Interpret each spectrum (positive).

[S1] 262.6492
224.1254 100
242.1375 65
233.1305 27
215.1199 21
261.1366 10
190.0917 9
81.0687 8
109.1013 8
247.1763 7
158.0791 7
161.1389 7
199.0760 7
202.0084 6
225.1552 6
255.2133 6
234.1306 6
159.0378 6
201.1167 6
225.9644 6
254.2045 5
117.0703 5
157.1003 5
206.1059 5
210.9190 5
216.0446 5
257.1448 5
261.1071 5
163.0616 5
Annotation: Unassigned. RT = 4.5 min

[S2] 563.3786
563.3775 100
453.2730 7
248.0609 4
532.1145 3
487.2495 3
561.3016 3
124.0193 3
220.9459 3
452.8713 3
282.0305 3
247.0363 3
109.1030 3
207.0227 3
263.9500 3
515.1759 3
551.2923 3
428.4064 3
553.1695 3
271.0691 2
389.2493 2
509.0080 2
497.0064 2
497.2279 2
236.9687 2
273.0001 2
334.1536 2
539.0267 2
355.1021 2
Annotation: Ion formula probably C27H56NaO10+. Another ion of the same compound would help confirm this. RT = 4.6 min

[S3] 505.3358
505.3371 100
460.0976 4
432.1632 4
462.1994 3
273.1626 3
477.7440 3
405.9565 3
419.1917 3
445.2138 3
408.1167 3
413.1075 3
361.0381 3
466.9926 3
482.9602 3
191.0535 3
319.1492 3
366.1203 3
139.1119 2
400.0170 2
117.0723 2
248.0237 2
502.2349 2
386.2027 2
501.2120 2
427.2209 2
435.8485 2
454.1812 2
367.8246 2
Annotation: The ion is C24H50NaO9+. Another ion of the same compound would help confirm this. RT = 4.3 min

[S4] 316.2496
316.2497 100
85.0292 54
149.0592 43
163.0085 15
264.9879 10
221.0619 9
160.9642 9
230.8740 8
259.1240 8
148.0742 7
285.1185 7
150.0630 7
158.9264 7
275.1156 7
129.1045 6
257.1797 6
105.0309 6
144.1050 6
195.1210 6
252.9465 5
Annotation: The ion is C17H34NO4+. This scan alone may not settle the call. RT = 4.3 min

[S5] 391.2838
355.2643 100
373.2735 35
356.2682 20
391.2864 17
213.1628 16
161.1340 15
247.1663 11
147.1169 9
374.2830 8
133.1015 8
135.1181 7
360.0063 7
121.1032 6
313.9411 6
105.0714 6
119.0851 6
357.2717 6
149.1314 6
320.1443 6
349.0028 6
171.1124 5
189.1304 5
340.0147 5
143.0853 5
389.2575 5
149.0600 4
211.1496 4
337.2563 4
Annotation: The ion is C24H39O4+. Class: Steroids and steroid derivatives. This scan alone may not settle the call. Estimated probability 0.97. RT = 4.5 min.
Annotated peaks: m/z 119.0851 C9H11+; m/z 133.1015 C10H13+; m/z 143.0853 C11H11+; m/z 147.1169 C11H15+; m/z 149.0600 C9H9O2+; m/z 355.2643 C24H35O2+; m/z 373.2735 C24H37O3+; m/z 391.2864 C24H39O4+ (precursor)

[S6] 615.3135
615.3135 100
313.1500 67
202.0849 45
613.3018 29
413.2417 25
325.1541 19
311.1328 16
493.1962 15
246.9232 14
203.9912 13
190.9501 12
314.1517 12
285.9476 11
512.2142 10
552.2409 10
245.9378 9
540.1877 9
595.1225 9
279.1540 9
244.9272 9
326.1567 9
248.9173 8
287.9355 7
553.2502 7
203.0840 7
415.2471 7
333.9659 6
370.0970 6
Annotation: Ion C33H44N4NaO6+, likely [M+Na]+ of C33H44N4O6; structure open. This scan alone may not settle the call. Estimated probability 0.70. RT = 4.7 min.
Chance of each structure for C33H44N4O6 [M+Na]+: Urobilinogen, CCC1=C(C)C(Cc2[nH]c(Cc3[nH]c(CC4NC(=O)C(C)=C4CC)c(C)c3CCC(=O)O)c(CCC(=O)O)c2C)NC1=O: 0.29; something else: 0.71
Annotated peaks: m/z 311.1328 C11H20N4NaO5+; m/z 325.1541 C19H21N2O3+; m/z 512.2142 C28H31N3NaO5+; m/z 615.3135 C33H44N4NaO6+ (precursor)

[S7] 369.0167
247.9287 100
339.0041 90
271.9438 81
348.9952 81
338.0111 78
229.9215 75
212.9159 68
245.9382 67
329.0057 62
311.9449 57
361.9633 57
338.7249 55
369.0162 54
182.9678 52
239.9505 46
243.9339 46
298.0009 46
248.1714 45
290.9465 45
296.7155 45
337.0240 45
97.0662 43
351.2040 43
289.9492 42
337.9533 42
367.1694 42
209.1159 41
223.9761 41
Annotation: Likely inorganic or metal-containing ion. Estimated probability 0.65. RT = 4.3 min

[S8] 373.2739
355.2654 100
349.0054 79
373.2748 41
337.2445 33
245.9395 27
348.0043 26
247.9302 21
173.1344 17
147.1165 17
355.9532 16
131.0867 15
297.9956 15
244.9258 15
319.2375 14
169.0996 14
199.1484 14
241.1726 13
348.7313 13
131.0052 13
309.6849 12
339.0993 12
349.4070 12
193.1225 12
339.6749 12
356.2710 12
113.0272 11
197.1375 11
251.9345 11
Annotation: Ion C24H37O3+, likely [M+H]+ of C24H36O3; structure open. Much of the strong signal is not assigned to this ion. RT = 4.9 min

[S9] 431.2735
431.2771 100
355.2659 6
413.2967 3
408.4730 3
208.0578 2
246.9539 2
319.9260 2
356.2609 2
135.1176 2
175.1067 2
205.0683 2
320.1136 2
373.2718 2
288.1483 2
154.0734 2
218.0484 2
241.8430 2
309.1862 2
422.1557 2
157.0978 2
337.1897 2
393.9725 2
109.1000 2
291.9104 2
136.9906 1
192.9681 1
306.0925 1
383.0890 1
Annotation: Low-mass fragments fit 157.0978 C7H13N2O2+, 135.1176 C10H15+. RT = 4.6 min

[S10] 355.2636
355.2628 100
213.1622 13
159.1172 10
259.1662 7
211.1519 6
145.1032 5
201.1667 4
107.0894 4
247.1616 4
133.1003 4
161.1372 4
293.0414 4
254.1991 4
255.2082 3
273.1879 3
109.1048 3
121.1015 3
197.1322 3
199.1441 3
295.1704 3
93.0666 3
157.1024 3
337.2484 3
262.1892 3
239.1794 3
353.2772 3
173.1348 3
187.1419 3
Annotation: The ion is C24H35O2+. RT = 4.5 min

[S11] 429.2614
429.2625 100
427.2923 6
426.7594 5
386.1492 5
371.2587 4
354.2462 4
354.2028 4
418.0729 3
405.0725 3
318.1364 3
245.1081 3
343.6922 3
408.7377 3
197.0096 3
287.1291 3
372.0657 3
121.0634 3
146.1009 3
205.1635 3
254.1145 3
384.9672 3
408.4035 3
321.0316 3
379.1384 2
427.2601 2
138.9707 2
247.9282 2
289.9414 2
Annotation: Ion formula probably C24H38NaO5+. This scan alone may not settle the call. RT = 4.2 min

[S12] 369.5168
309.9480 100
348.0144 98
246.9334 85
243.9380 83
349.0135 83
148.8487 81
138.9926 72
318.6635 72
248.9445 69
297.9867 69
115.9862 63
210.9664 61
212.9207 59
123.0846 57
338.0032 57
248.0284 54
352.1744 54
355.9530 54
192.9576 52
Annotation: Likely inorganic or metal-containing ion. Estimated probability 0.65. RT = 4.8 min

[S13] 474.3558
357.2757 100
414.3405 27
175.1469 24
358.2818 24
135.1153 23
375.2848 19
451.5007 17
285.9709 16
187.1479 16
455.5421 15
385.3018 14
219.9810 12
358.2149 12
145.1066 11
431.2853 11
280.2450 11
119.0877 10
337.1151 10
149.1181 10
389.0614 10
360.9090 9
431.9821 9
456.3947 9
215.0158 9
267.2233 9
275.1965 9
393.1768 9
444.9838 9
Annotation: Ion formula probably C29H48NO4+. This scan alone may not settle the call. RT = 4.4 min

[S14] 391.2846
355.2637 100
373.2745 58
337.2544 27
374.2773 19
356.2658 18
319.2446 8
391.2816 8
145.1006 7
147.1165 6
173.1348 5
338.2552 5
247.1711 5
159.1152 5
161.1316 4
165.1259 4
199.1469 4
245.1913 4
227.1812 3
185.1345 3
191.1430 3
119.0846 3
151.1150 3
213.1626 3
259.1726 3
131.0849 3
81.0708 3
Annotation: The ion is C24H39O4+. This scan alone may not settle the call. Estimated probability 0.98. RT = 4.9 min.
Annotated peaks: m/z 145.1006 C11H13+; m/z 147.1165 C11H15+; m/z 245.1913 C17H25O+; m/z 337.2544 C24H33O+; m/z 355.2637 C24H35O2+; m/z 373.2745 C24H37O3+; m/z 391.2816 C24H39O4+ (precursor)

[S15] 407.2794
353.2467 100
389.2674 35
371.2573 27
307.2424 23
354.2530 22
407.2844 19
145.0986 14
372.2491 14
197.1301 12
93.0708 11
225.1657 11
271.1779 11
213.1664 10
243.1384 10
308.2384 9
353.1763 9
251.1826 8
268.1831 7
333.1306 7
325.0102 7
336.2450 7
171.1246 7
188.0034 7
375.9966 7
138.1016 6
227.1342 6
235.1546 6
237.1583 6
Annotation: Ion C24H39O5+, likely [M+H]+ of C24H38O5; structure open. Class: Steroids and steroid derivatives. Estimated probability 0.80. RT = 4.3 min.
Chance of each structure for C24H38O5 [M+H]+: 3-alpha-7-beta-12-keto, CC(CCC(=O)O)C1CCC2C3C(O)CC4CC(O)CCC4(C)C3CC(=O)C12C: 0.18; 7-Ketodeoxycholic acid, CC(CCC(=O)O)C1CCC2C3C(=O)CC4CC(O)CCC4(C)C3CC(O)C12C: 0.04; CC1CCC(=O)OC2CC3C4C(O)CC5CC(O)CCC5(C)C4CC(O)C3(C)C12: 0.03; something else: 0.75
Annotated peaks: m/z 93.0708 C7H9+; m/z 235.1546 C11H23O5+; m/z 307.2424 C23H31+; m/z 353.2467 C24H33O2+; m/z 371.2573 C24H35O3+; m/z 389.2674 C24H37O4+; m/z 407.2844 C24H39O5+ (precursor)

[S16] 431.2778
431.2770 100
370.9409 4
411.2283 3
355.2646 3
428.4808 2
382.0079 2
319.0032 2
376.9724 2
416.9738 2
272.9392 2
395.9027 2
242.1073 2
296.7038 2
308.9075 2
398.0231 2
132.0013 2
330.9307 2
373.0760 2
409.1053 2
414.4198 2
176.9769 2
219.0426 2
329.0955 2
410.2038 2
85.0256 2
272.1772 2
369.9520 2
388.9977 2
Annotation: The ion is C24H40NaO5+. This scan alone may not settle the call. RT = 4.5 min

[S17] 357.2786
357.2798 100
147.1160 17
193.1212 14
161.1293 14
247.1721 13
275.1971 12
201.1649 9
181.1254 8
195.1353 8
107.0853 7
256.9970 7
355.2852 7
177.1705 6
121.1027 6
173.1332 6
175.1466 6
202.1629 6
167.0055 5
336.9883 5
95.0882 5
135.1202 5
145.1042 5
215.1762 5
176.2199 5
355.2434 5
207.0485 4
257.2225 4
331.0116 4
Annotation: The ion is C24H37O2+. RT = 4.4 min

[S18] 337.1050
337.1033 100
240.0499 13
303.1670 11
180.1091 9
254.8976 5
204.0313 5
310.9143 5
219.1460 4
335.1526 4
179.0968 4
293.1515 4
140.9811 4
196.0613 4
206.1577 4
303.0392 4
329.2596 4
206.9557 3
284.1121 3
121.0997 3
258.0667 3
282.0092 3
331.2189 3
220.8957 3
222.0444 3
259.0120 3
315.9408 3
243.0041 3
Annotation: The ion is C18H18NaO5+. Another ion of the same compound would help confirm this. RT = 4.7 min

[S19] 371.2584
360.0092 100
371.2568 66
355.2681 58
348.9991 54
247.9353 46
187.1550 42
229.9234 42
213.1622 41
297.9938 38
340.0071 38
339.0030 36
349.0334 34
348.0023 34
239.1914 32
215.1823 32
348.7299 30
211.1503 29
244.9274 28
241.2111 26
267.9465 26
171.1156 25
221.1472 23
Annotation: The ion is C24H35O3+. This scan alone may not settle the call. Much of the strong signal is not assigned to this ion. RT = 4.5 min

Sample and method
Species: Homo sapiens
MS platform: impact
Material: feces
Method: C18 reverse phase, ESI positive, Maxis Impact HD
Clinical group: healthy
Time: day 24
Extract: ethanol-water (9:1)
Data set: Malawi Legume Study
MassIVE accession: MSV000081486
